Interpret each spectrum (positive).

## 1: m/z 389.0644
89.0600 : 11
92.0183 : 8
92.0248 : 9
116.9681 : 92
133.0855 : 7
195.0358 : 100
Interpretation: The ion at 195.0358 would be the monomer if this is a proton-bound dimer. Low-mass fragments fit 92.0248 C4H2N3+, 89.0600 C4H9O2+. It comes off at 231 s.

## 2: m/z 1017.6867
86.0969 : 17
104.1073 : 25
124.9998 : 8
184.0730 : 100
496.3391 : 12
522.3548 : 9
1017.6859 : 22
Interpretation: Low-mass fragments fit 104.1073 C5H14NO+, 86.0969 C5H12N+. Commonly read as 104.1073 (choline), though other structures fit. It comes off at 232 s.

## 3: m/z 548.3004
119.0856 : 100 C9H11+
133.0648 : 12 C9H9O+
184.0730 : 4
263.1276 : 5 C15H19O4+
531.2734 : 10
Interpretation: Ion formula probably C33H42NO6+. Estimated probability 0.57. It comes off at 232 s.

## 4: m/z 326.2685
57.0707 : 16 C4H9+
69.0707 : 14 C5H9+
71.0862 : 44 C5H11+
71.8895 : 7
75.9150 : 6
85.1017 : 17 C6H13+
89.0602 : 11
92.0181 : 8
92.0232 : 35
95.0861 : 7 C7H11+
95.8816 : 7
98.9846 : 17
121.0645 : 16 C8H9O+
135.1172 : 11 C10H15+
183.1016 : 100 C10H15O3+
272.3354 : 7
298.3110 : 85
Interpretation: Ion formula probably C19H36NO3+. Estimated probability 0.76. It comes off at 232 s.

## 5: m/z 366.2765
60.0452 : 36 C2H6NO+
67.0550 : 4 C5H7+
69.0706 : 7 C5H9+
72.0451 : 7 C3H6NO+
74.0607 : 15 C3H8NO+
75.0447 : 5 C3H7O2+
78.0111 : 7 C2H5ClN+
81.0705 : 5 C6H9+
83.0861 : 6 C6H11+
90.0554 : 6 C3H8NO2+
95.0859 : 5 C7H11+
97.1016 : 5 C7H13+
104.0710 : 19 C4H10NO2+
250.2524 : 3
262.2522 : 3
280.2627 : 5
286.2289 : 6
316.2398 : 12
334.2505 : 33 C18H37ClNO2+ (CH4O lost)
335.2525 : 3
348.2657 : 9
366.2766 : 100 C19H41ClNO3+ (precursor)
Interpretation: Ion formula probably C19H41ClNO3+. Estimated probability 0.72. It comes off at 233 s.

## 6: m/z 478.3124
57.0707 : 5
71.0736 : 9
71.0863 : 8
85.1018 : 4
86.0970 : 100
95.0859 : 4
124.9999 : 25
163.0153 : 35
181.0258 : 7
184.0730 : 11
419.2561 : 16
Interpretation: Low-mass fragments fit 86.0970 C5H12N+, 71.0863 C5H11+. It comes off at 234 s.

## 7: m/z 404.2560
57.0706 : 13 C4H9+
71.0862 : 32 C5H11+
85.1017 : 23 C6H13+
89.0602 : 51
92.0237 : 4
133.0861 : 16
155.0256 : 55 C8H8ClO+
199.0523 : 9 C10H12ClO2+
261.0884 : 100
281.1664 : 32
387.2290 : 29
Interpretation: C21H39ClNO4+; most likely C21H35ClO4 as [M+NH4]+. No structure assigned. Estimated probability 0.96. It comes off at 235 s.
Ranked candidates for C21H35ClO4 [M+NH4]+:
- 2-[2-[2-(2-chloro-4-nonylphenoxy)ethoxy]ethoxy]ethanol, CCCCCCCCCc1ccc(OCCOCCOCCO)c(Cl)c1 (0.08)
- CCCCCCC(C)(C)c1ccc(OCCOCCOCCO)c(Cl)c1 (in silico) (0.08)
- not listed (0.84)

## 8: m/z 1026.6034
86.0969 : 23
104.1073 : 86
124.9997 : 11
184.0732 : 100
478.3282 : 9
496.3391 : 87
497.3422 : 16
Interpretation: Low-mass fragments fit 104.1073 C5H14NO+, 86.0969 C5H12N+. Commonly read as 104.1073 (choline), though other structures fit. It comes off at 236 s.

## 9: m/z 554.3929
60.0815 : 6 C3H10N+
86.0969 : 19 C5H12N+
104.1073 : 71 C5H14NO+
124.9995 : 8 C2H6O4P+
184.0731 : 100
478.3274 : 6
496.3391 : 64
497.3432 : 7
Interpretation: C26H57N3O7P+; most likely C26H53N2O7P as [M+NH4]+. No structure assigned. Estimated probability 0.72. It comes off at 238 s.

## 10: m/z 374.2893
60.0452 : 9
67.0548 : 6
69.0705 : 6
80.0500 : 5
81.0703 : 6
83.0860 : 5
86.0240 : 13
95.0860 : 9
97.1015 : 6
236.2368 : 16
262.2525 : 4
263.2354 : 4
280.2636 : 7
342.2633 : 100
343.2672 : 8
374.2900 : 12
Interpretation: C20H40NO5+; most likely C20H39NO5 as [M+H]+. No structure assigned. It comes off at 238 s.

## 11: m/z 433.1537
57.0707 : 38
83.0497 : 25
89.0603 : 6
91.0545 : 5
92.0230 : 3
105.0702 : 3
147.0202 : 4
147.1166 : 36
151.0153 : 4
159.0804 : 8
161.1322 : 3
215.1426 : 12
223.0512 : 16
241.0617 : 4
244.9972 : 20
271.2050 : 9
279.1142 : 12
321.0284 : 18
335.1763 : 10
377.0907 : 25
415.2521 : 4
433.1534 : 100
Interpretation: Low-mass fragments fit 105.0702 C8H9+, 91.0545 C7H7+, 89.0603 C4H9O2+, 83.0497 C5H7O+. Commonly read as 89.0603 (polyethylene glycol unit), though other structures fit. It comes off at 239 s.

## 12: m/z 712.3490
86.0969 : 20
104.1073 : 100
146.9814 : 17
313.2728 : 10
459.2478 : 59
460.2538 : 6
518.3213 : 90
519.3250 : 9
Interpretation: Low-mass fragments fit 104.1073 C5H14NO+, 86.0969 C5H12N+. Commonly read as 104.1073 (choline), though other structures fit. It comes off at 240 s.

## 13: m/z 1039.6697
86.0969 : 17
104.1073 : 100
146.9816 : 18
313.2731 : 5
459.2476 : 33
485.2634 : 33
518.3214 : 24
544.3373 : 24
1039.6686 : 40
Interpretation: Low-mass fragments fit 104.1073 C5H14NO+, 86.0969 C5H12N+. Commonly read as 104.1073 (choline), 86.0969 (leucine or isoleucine immonium), though other structures fit. It comes off at 241 s.

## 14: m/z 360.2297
57.0707 : 16 C4H9+
71.0862 : 49 C5H11+
85.1016 : 27 C6H13+
89.0602 : 38
92.0205 : 7
155.0256 : 37 C8H8ClO+
199.0524 : 4
217.0624 : 100 C10H14ClO3+
360.2299 : 9 C19H35ClNO3+ (precursor)
Interpretation: C19H35ClNO3+; most likely C19H31ClO3 as [M+NH4]+. No structure assigned. Estimated probability 0.78. It comes off at 241 s.

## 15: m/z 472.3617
57.0707 : 28 C4H9+
59.0499 : 5 C3H7O+
71.0862 : 40 C5H11+
85.1017 : 44 C6H13+
89.0602 : 73
93.0701 : 13 C7H9+
103.0395 : 6 C4H7O3+
103.0756 : 6 C5H11O2+
121.0648 : 79 C8H9O+
133.0857 : 32
147.0803 : 6 C10H11O+
165.0902 : 29
209.1173 : 17 C12H17O3+
261.2232 : 6
305.2474 : 7
310.1105 : 4
315.1796 : 100
363.2670 : 4
400.6936 : 5
455.3365 : 81 C26H47O6+ (NH3 lost)
472.3617 : 23 C26H50NO6+ (precursor)
Interpretation: C26H50NO6+; most likely C26H46O6 as [M+NH4]+. No structure assigned. Likely class: Benzene and substituted derivatives. Estimated probability 0.98. It comes off at 242 s.
Ranked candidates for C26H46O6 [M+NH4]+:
- CCCCCCCC(C)(C)c1ccc(OCCOCCOCCOCCOCCO)cc1 (in silico) (0.07)
- CCCCCCCCCCc1ccc(OCCOCCOCCOCCOCCO)cc1 (in silico) (0.06)
- not listed (0.87)

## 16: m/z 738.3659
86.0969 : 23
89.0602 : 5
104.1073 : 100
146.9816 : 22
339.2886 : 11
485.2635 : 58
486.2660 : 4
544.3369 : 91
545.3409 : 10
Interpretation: Low-mass fragments fit 104.1073 C5H14NO+, 89.0602 C4H9O2+, 86.0969 C5H12N+. Commonly read as 104.1073 (choline), though other structures fit. It comes off at 243 s.

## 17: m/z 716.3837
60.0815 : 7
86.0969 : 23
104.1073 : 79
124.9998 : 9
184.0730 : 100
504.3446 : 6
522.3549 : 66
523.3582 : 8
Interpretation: Low-mass fragments fit 104.1073 C5H14NO+, 86.0969 C5H12N+, 60.0815 C3H10N+. Commonly read as 104.1073 (choline), though other structures fit. It comes off at 243 s.

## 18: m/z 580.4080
60.0816 : 6 C3H10N+
86.0969 : 21 C5H12N+
104.1073 : 79 C5H14NO+
124.9998 : 9 C2H6O4P+
184.0732 : 100 C5H15NO4P+
504.3446 : 6 C26H51NO6P+ (C2H8N2O lost)
522.3548 : 67
523.3582 : 6
Interpretation: Ion formula probably C28H59N3O7P+. Likely class: Glycerophospholipids. Estimated probability 0.74. It comes off at 245 s.

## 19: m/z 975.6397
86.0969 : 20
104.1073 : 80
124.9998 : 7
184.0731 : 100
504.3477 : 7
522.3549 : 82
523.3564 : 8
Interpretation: Low-mass fragments fit 104.1073 C5H14NO+, 86.0969 C5H12N+. Commonly read as 104.1073 (choline), though other structures fit. It comes off at 245 s.

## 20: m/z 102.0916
53.0031 : 33
58.0659 : 19 C3H8N+ (C2H4O lost)
59.0499 : 100 C3H7O+ (C2H5N lost)
60.0452 : 23 C2H6NO+ (C3H6 lost)
60.0531 : 7
61.0292 : 51
72.0814 : 12 C4H10N+ (CH2O lost)
74.0971 : 66 C4H12N+ (CO lost)
92.0216 : 4
102.0917 : 15 C5H12NO+ (precursor)
Interpretation: Ion formula probably C5H12NO+. Estimated probability 0.90. It comes off at 246 s.

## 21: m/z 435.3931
58.0659 : 68 C3H8N+
81.0704 : 8 C6H9+
82.0656 : 8 C5H8N+
83.0496 : 6 C5H7O+
98.0969 : 15 C6H12N+
99.0920 : 82 C5H11N2+
117.0099 : 8
140.1430 : 15 C9H18N+
165.0309 : 13
183.0414 : 15
184.0730 : 6
229.0020 : 20
435.3940 : 100 C27H51N2O2+ (precursor)
Interpretation: Ion formula probably C27H51N2O2+. Estimated probability 0.82. It comes off at 246 s.

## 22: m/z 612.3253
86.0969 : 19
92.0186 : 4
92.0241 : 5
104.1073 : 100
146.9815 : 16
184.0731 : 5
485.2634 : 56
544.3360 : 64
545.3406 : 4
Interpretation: Low-mass fragments fit 104.1073 C5H14NO+, 86.0969 C5H12N+. Commonly read as 104.1073 (choline), though other structures fit. It comes off at 247 s.

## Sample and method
Organism or sample type: Homo sapiens
MS platform: Q-Exactive MS
Study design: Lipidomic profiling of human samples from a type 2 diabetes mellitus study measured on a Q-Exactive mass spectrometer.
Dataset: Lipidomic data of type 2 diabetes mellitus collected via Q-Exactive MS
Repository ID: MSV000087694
